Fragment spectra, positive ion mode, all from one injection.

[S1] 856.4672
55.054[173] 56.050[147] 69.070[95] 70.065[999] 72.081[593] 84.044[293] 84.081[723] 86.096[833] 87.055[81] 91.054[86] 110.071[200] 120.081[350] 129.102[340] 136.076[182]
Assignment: Low-mass fragments fit 136.076 C8H10NO+, 129.102 C6H13N2O+, 120.081 C8H10N+, 110.071 C5H8N3+, 91.054 C7H7+, 87.055 C3H7N2O+, 86.096 C5H12N+, 84.081 C5H10N+, 84.044 C4H6NO+, 72.081 C4H10N+, 70.065 C4H8N+, 69.070 C5H9+, 56.050 C3H6N+, 55.054 C4H7+. Often a marker: 136.076 (tyrosine immonium), 120.081 (phenylalanine immonium), 110.071 (histidine immonium); isomers are possible. RT 4.9 min.

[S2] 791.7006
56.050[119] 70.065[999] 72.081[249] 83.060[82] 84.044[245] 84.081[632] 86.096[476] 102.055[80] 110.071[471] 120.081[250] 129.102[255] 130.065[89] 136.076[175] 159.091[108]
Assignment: Low-mass fragments fit 159.091 C10H11N2+, 136.076 C8H10NO+, 130.065 C9H8N+, 129.102 C6H13N2O+, 120.081 C8H10N+, 110.071 C5H8N3+, 102.055 C4H8NO2+, 86.096 C5H12N+, 84.081 C5H10N+, 84.044 C4H6NO+, 83.060 C4H7N2+, 72.081 C4H10N+, 70.065 C4H8N+, 56.050 C3H6N+. Often a marker: 136.076 (tyrosine immonium), 120.081 (phenylalanine immonium), 110.071 (histidine immonium); isomers are possible. RT 4.9 min.

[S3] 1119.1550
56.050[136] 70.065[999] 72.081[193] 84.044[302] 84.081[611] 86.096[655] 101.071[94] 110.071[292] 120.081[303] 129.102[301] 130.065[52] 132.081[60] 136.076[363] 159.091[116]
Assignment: Low-mass fragments fit 159.091 C10H11N2+, 136.076 C8H10NO+, 132.081 C9H10N+, 130.065 C9H8N+, 129.102 C6H13N2O+, 120.081 C8H10N+, 110.071 C5H8N3+, 101.071 C4H9N2O+, 86.096 C5H12N+, 84.081 C5H10N+, 84.044 C4H6NO+, 72.081 C4H10N+, 70.065 C4H8N+, 56.050 C3H6N+. Often a marker: 136.076 (tyrosine immonium), 120.081 (phenylalanine immonium), 110.071 (histidine immonium); isomers are possible. RT 5.0 min.

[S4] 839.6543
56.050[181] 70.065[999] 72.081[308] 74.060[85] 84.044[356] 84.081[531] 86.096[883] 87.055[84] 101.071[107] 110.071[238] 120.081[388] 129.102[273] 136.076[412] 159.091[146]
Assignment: Low-mass fragments fit 159.091 C10H11N2+, 136.076 C8H10NO+, 129.102 C6H13N2O+, 120.081 C8H10N+, 110.071 C5H8N3+, 101.071 C4H9N2O+, 87.055 C3H7N2O+, 86.096 C5H12N+, 84.081 C5H10N+, 84.044 C4H6NO+, 74.060 C3H8NO+, 72.081 C4H10N+, 70.065 C4H8N+, 56.050 C3H6N+. Often a marker: 136.076 (tyrosine immonium), 120.081 (phenylalanine immonium), 110.071 (histidine immonium); isomers are possible. RT 5.1 min.

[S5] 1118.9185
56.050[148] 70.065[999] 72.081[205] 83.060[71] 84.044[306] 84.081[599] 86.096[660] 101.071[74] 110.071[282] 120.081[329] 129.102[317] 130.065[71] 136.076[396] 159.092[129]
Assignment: Low-mass fragments fit 159.092 C10H11N2+, 136.076 C8H10NO+, 130.065 C9H8N+, 129.102 C6H13N2O+, 120.081 C8H10N+, 110.071 C5H8N3+, 101.071 C4H9N2O+, 86.096 C5H12N+, 84.081 C5H10N+, 84.044 C4H6NO+, 83.060 C4H7N2+, 72.081 C4H10N+, 70.065 C4H8N+, 56.050 C3H6N+. Often a marker: 136.076 (tyrosine immonium), 120.081 (phenylalanine immonium), 110.071 (histidine immonium); isomers are possible. RT 5.2 min.

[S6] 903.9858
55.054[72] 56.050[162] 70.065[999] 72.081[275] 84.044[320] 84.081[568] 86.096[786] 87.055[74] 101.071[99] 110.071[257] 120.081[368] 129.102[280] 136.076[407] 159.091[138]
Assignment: Low-mass fragments fit 159.091 C10H11N2+, 136.076 C8H10NO+, 129.102 C6H13N2O+, 120.081 C8H10N+, 110.071 C5H8N3+, 101.071 C4H9N2O+, 87.055 C3H7N2O+, 86.096 C5H12N+, 84.081 C5H10N+, 84.044 C4H6NO+, 72.081 C4H10N+, 70.065 C4H8N+, 56.050 C3H6N+, 55.054 C4H7+. Often a marker: 136.076 (tyrosine immonium), 120.081 (phenylalanine immonium), 110.071 (histidine immonium); isomers are possible. RT 5.1 min.

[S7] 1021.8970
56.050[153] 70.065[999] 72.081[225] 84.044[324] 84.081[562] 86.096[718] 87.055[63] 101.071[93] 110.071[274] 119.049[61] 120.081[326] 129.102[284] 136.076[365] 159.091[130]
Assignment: Low-mass fragments fit 159.091 C10H11N2+, 136.076 C8H10NO+, 129.102 C6H13N2O+, 120.081 C8H10N+, 110.071 C5H8N3+, 101.071 C4H9N2O+, 87.055 C3H7N2O+, 86.096 C5H12N+, 84.081 C5H10N+, 84.044 C4H6NO+, 72.081 C4H10N+, 70.065 C4H8N+, 56.050 C3H6N+. Often a marker: 136.076 (tyrosine immonium), 120.081 (phenylalanine immonium), 110.071 (histidine immonium); isomers are possible. RT 5.1 min.

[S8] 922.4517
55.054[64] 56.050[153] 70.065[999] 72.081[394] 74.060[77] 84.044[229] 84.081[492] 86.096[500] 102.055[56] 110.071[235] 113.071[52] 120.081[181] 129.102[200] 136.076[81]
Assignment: Low-mass fragments fit 136.076 C8H10NO+, 129.102 C6H13N2O+, 120.081 C8H10N+, 113.071 C5H9N2O+, 110.071 C5H8N3+, 102.055 C4H8NO2+, 86.096 C5H12N+, 84.081 C5H10N+, 84.044 C4H6NO+, 74.060 C3H8NO+, 72.081 C4H10N+, 70.065 C4H8N+, 56.050 C3H6N+, 55.054 C4H7+. Often a marker: 120.081 (phenylalanine immonium), 110.071 (histidine immonium), 86.096 (leucine or isoleucine immonium); isomers are possible. RT 5.2 min.

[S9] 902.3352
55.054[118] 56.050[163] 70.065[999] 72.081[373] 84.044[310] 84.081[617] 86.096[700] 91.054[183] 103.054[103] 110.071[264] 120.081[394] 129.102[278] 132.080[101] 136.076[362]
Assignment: Low-mass fragments fit 136.076 C8H10NO+, 132.080 C9H10N+, 129.102 C6H13N2O+, 120.081 C8H10N+, 110.071 C5H8N3+, 103.054 C8H7+, 91.054 C7H7+, 86.096 C5H12N+, 84.081 C5H10N+, 84.044 C4H6NO+, 72.081 C4H10N+, 70.065 C4H8N+, 56.050 C3H6N+, 55.054 C4H7+. Often a marker: 136.076 (tyrosine immonium), 120.081 (phenylalanine immonium), 110.071 (histidine immonium); isomers are possible. RT 5.1 min.

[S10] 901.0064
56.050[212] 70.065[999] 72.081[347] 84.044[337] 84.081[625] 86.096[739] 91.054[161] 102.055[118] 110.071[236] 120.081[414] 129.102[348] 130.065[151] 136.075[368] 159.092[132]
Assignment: Low-mass fragments fit 159.092 C10H11N2+, 136.075 C8H10NO+, 130.065 C9H8N+, 129.102 C6H13N2O+, 120.081 C8H10N+, 110.071 C5H8N3+, 102.055 C4H8NO2+, 91.054 C7H7+, 86.096 C5H12N+, 84.081 C5H10N+, 84.044 C4H6NO+, 72.081 C4H10N+, 70.065 C4H8N+, 56.050 C3H6N+. Often a marker: 136.075 (tyrosine immonium), 130.065 (indole methylene), 120.081 (phenylalanine immonium); isomers are possible. RT 5.0 min.

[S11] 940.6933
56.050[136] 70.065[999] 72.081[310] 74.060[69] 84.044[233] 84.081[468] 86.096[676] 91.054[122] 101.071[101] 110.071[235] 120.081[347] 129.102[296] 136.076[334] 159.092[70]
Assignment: Low-mass fragments fit 136.076 C8H10NO+, 129.102 C6H13N2O+, 120.081 C8H10N+, 110.071 C5H8N3+, 101.071 C4H9N2O+, 91.054 C7H7+, 86.096 C5H12N+, 84.081 C5H10N+, 84.044 C4H6NO+, 74.060 C3H8NO+, 72.081 C4H10N+, 70.065 C4H8N+, 56.050 C3H6N+. Often a marker: 136.076 (tyrosine immonium), 120.081 (phenylalanine immonium), 110.071 (histidine immonium); isomers are possible. RT 4.9 min.

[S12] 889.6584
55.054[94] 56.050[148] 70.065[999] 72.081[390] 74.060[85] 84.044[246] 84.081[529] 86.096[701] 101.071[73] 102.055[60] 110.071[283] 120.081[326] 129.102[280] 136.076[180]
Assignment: Low-mass fragments fit 136.076 C8H10NO+, 129.102 C6H13N2O+, 120.081 C8H10N+, 110.071 C5H8N3+, 102.055 C4H8NO2+, 101.071 C4H9N2O+, 86.096 C5H12N+, 84.081 C5H10N+, 84.044 C4H6NO+, 74.060 C3H8NO+, 72.081 C4H10N+, 70.065 C4H8N+, 56.050 C3H6N+, 55.054 C4H7+. Often a marker: 136.076 (tyrosine immonium), 120.081 (phenylalanine immonium), 110.071 (histidine immonium); isomers are possible. RT 5.2 min.

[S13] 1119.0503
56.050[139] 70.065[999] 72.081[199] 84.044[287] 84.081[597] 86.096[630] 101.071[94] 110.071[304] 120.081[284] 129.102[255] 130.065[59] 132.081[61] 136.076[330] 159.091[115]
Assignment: Low-mass fragments fit 159.091 C10H11N2+, 136.076 C8H10NO+, 132.081 C9H10N+, 130.065 C9H8N+, 129.102 C6H13N2O+, 120.081 C8H10N+, 110.071 C5H8N3+, 101.071 C4H9N2O+, 86.096 C5H12N+, 84.081 C5H10N+, 84.044 C4H6NO+, 72.081 C4H10N+, 70.065 C4H8N+, 56.050 C3H6N+. Often a marker: 136.076 (tyrosine immonium), 120.081 (phenylalanine immonium), 110.071 (histidine immonium); isomers are possible. RT 5.0 min.

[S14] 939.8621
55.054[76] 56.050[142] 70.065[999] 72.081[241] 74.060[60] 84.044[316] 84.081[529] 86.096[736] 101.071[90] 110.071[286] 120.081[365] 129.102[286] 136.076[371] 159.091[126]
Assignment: Low-mass fragments fit 159.091 C10H11N2+, 136.076 C8H10NO+, 129.102 C6H13N2O+, 120.081 C8H10N+, 110.071 C5H8N3+, 101.071 C4H9N2O+, 86.096 C5H12N+, 84.081 C5H10N+, 84.044 C4H6NO+, 74.060 C3H8NO+, 72.081 C4H10N+, 70.065 C4H8N+, 56.050 C3H6N+, 55.054 C4H7+. Often a marker: 136.076 (tyrosine immonium), 120.081 (phenylalanine immonium), 110.071 (histidine immonium); isomers are possible. RT 5.2 min.

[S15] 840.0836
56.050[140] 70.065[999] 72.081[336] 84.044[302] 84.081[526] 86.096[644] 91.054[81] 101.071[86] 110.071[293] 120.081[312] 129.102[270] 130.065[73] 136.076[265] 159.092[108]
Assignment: Low-mass fragments fit 159.092 C10H11N2+, 136.076 C8H10NO+, 130.065 C9H8N+, 129.102 C6H13N2O+, 120.081 C8H10N+, 110.071 C5H8N3+, 101.071 C4H9N2O+, 91.054 C7H7+, 86.096 C5H12N+, 84.081 C5H10N+, 84.044 C4H6NO+, 72.081 C4H10N+, 70.065 C4H8N+, 56.050 C3H6N+. Often a marker: 136.076 (tyrosine immonium), 120.081 (phenylalanine immonium), 110.071 (histidine immonium); isomers are possible. RT 4.9 min.

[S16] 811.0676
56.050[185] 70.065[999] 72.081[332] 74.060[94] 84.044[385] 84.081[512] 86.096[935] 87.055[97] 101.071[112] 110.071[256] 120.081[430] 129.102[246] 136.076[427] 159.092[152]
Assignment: Low-mass fragments fit 159.092 C10H11N2+, 136.076 C8H10NO+, 129.102 C6H13N2O+, 120.081 C8H10N+, 110.071 C5H8N3+, 101.071 C4H9N2O+, 87.055 C3H7N2O+, 86.096 C5H12N+, 84.081 C5H10N+, 84.044 C4H6NO+, 74.060 C3H8NO+, 72.081 C4H10N+, 70.065 C4H8N+, 56.050 C3H6N+. Often a marker: 159.092 (tryptophan immonium), 136.076 (tyrosine immonium), 120.081 (phenylalanine immonium); isomers are possible. RT 5.0 min.

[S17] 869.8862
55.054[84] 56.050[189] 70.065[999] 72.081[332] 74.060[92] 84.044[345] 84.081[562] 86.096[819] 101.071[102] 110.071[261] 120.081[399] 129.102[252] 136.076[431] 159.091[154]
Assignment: Low-mass fragments fit 159.091 C10H11N2+, 136.076 C8H10NO+, 129.102 C6H13N2O+, 120.081 C8H10N+, 110.071 C5H8N3+, 101.071 C4H9N2O+, 86.096 C5H12N+, 84.081 C5H10N+, 84.044 C4H6NO+, 74.060 C3H8NO+, 72.081 C4H10N+, 70.065 C4H8N+, 56.050 C3H6N+, 55.054 C4H7+. Often a marker: 159.091 (tryptophan immonium), 136.076 (tyrosine immonium), 120.081 (phenylalanine immonium); isomers are possible. RT 5.0 min.

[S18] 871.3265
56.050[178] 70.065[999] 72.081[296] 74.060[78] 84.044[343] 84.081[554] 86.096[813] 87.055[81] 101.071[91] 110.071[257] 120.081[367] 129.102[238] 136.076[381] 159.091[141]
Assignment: Low-mass fragments fit 159.091 C10H11N2+, 136.076 C8H10NO+, 129.102 C6H13N2O+, 120.081 C8H10N+, 110.071 C5H8N3+, 101.071 C4H9N2O+, 87.055 C3H7N2O+, 86.096 C5H12N+, 84.081 C5H10N+, 84.044 C4H6NO+, 74.060 C3H8NO+, 72.081 C4H10N+, 70.065 C4H8N+, 56.050 C3H6N+. Often a marker: 136.076 (tyrosine immonium), 120.081 (phenylalanine immonium), 110.071 (histidine immonium); isomers are possible. RT 5.1 min.

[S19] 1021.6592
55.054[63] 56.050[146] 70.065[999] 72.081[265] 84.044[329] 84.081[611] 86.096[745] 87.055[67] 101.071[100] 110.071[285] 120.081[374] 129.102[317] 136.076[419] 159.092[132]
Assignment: Low-mass fragments fit 159.092 C10H11N2+, 136.076 C8H10NO+, 129.102 C6H13N2O+, 120.081 C8H10N+, 110.071 C5H8N3+, 101.071 C4H9N2O+, 87.055 C3H7N2O+, 86.096 C5H12N+, 84.081 C5H10N+, 84.044 C4H6NO+, 72.081 C4H10N+, 70.065 C4H8N+, 56.050 C3H6N+, 55.054 C4H7+. Often a marker: 136.076 (tyrosine immonium), 120.081 (phenylalanine immonium), 110.071 (histidine immonium); isomers are possible. RT 5.0 min.

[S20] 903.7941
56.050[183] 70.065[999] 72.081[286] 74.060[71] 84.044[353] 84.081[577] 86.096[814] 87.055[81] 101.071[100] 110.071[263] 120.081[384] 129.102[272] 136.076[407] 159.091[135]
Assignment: Low-mass fragments fit 159.091 C10H11N2+, 136.076 C8H10NO+, 129.102 C6H13N2O+, 120.081 C8H10N+, 110.071 C5H8N3+, 101.071 C4H9N2O+, 87.055 C3H7N2O+, 86.096 C5H12N+, 84.081 C5H10N+, 84.044 C4H6NO+, 74.060 C3H8NO+, 72.081 C4H10N+, 70.065 C4H8N+, 56.050 C3H6N+. Often a marker: 136.076 (tyrosine immonium), 120.081 (phenylalanine immonium), 110.071 (histidine immonium); isomers are possible. RT 5.0 min.

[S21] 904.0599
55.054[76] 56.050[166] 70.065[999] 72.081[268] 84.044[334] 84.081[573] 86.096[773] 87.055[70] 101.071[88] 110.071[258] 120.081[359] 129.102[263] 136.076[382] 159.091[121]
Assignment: Low-mass fragments fit 159.091 C10H11N2+, 136.076 C8H10NO+, 129.102 C6H13N2O+, 120.081 C8H10N+, 110.071 C5H8N3+, 101.071 C4H9N2O+, 87.055 C3H7N2O+, 86.096 C5H12N+, 84.081 C5H10N+, 84.044 C4H6NO+, 72.081 C4H10N+, 70.065 C4H8N+, 56.050 C3H6N+, 55.054 C4H7+. Often a marker: 136.076 (tyrosine immonium), 120.081 (phenylalanine immonium), 110.071 (histidine immonium); isomers are possible. RT 5.1 min.

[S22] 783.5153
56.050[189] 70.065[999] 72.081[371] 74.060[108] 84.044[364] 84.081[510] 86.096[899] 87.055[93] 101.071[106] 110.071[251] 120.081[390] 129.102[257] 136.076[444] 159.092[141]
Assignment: Low-mass fragments fit 159.092 C10H11N2+, 136.076 C8H10NO+, 129.102 C6H13N2O+, 120.081 C8H10N+, 110.071 C5H8N3+, 101.071 C4H9N2O+, 87.055 C3H7N2O+, 86.096 C5H12N+, 84.081 C5H10N+, 84.044 C4H6NO+, 74.060 C3H8NO+, 72.081 C4H10N+, 70.065 C4H8N+, 56.050 C3H6N+. Often a marker: 136.076 (tyrosine immonium), 120.081 (phenylalanine immonium), 110.071 (histidine immonium); isomers are possible. RT 5.1 min.

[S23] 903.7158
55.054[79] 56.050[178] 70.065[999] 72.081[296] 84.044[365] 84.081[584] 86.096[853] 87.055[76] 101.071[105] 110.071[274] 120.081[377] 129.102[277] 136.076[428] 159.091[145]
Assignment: Low-mass fragments fit 159.091 C10H11N2+, 136.076 C8H10NO+, 129.102 C6H13N2O+, 120.081 C8H10N+, 110.071 C5H8N3+, 101.071 C4H9N2O+, 87.055 C3H7N2O+, 86.096 C5H12N+, 84.081 C5H10N+, 84.044 C4H6NO+, 72.081 C4H10N+, 70.065 C4H8N+, 56.050 C3H6N+, 55.054 C4H7+. Often a marker: 136.076 (tyrosine immonium), 120.081 (phenylalanine immonium), 110.071 (histidine immonium); isomers are possible. RT 5.1 min.

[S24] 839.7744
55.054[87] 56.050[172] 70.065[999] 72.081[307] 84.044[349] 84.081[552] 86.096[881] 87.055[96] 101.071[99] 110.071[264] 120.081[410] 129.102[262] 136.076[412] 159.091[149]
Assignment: Low-mass fragments fit 159.091 C10H11N2+, 136.076 C8H10NO+, 129.102 C6H13N2O+, 120.081 C8H10N+, 110.071 C5H8N3+, 101.071 C4H9N2O+, 87.055 C3H7N2O+, 86.096 C5H12N+, 84.081 C5H10N+, 84.044 C4H6NO+, 72.081 C4H10N+, 70.065 C4H8N+, 56.050 C3H6N+, 55.054 C4H7+. Often a marker: 136.076 (tyrosine immonium), 120.081 (phenylalanine immonium), 110.071 (histidine immonium); isomers are possible. RT 5.2 min.

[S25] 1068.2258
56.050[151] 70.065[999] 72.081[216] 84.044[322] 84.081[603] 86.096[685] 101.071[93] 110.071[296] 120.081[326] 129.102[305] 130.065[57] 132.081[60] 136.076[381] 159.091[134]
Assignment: Low-mass fragments fit 159.091 C10H11N2+, 136.076 C8H10NO+, 132.081 C9H10N+, 130.065 C9H8N+, 129.102 C6H13N2O+, 120.081 C8H10N+, 110.071 C5H8N3+, 101.071 C4H9N2O+, 86.096 C5H12N+, 84.081 C5H10N+, 84.044 C4H6NO+, 72.081 C4H10N+, 70.065 C4H8N+, 56.050 C3H6N+. Often a marker: 136.076 (tyrosine immonium), 120.081 (phenylalanine immonium), 110.071 (histidine immonium); isomers are possible. RT 5.0 min.

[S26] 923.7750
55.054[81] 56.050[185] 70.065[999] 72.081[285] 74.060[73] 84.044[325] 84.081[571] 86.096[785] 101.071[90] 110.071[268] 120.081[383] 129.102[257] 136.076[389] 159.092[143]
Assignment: Low-mass fragments fit 159.092 C10H11N2+, 136.076 C8H10NO+, 129.102 C6H13N2O+, 120.081 C8H10N+, 110.071 C5H8N3+, 101.071 C4H9N2O+, 86.096 C5H12N+, 84.081 C5H10N+, 84.044 C4H6NO+, 74.060 C3H8NO+, 72.081 C4H10N+, 70.065 C4H8N+, 56.050 C3H6N+, 55.054 C4H7+. Often a marker: 136.076 (tyrosine immonium), 120.081 (phenylalanine immonium), 110.071 (histidine immonium); isomers are possible. RT 5.0 min.

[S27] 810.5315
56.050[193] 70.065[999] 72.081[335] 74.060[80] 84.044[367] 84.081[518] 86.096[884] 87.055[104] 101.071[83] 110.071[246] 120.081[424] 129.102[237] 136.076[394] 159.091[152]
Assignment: Low-mass fragments fit 159.091 C10H11N2+, 136.076 C8H10NO+, 129.102 C6H13N2O+, 120.081 C8H10N+, 110.071 C5H8N3+, 101.071 C4H9N2O+, 87.055 C3H7N2O+, 86.096 C5H12N+, 84.081 C5H10N+, 84.044 C4H6NO+, 74.060 C3H8NO+, 72.081 C4H10N+, 70.065 C4H8N+, 56.050 C3H6N+. Often a marker: 159.091 (tryptophan immonium), 136.076 (tyrosine immonium), 120.081 (phenylalanine immonium); isomers are possible. RT 5.2 min.

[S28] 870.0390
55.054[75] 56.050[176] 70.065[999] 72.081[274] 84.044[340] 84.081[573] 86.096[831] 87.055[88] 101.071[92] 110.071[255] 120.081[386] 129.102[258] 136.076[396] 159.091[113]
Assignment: Low-mass fragments fit 159.091 C10H11N2+, 136.076 C8H10NO+, 129.102 C6H13N2O+, 120.081 C8H10N+, 110.071 C5H8N3+, 101.071 C4H9N2O+, 87.055 C3H7N2O+, 86.096 C5H12N+, 84.081 C5H10N+, 84.044 C4H6NO+, 72.081 C4H10N+, 70.065 C4H8N+, 56.050 C3H6N+, 55.054 C4H7+. Often a marker: 136.076 (tyrosine immonium), 120.081 (phenylalanine immonium), 110.071 (histidine immonium); isomers are possible. RT 5.0 min.

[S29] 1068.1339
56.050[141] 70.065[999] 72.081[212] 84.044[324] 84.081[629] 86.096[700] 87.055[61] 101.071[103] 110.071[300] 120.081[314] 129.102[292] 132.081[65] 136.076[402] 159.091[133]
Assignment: Low-mass fragments fit 159.091 C10H11N2+, 136.076 C8H10NO+, 132.081 C9H10N+, 129.102 C6H13N2O+, 120.081 C8H10N+, 110.071 C5H8N3+, 101.071 C4H9N2O+, 87.055 C3H7N2O+, 86.096 C5H12N+, 84.081 C5H10N+, 84.044 C4H6NO+, 72.081 C4H10N+, 70.065 C4H8N+, 56.050 C3H6N+. Often a marker: 136.076 (tyrosine immonium), 120.081 (phenylalanine immonium), 110.071 (histidine immonium); isomers are possible. RT 5.0 min.

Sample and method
Species: Mus musculus
Acquired on: Q Exactive
Sample metadata: extract: 70% methanol; genotype: wild type; material: liver
Data set: BAAT knockout mouse metabolome
Tags: Mouse, bile acid, BAAT
MassIVE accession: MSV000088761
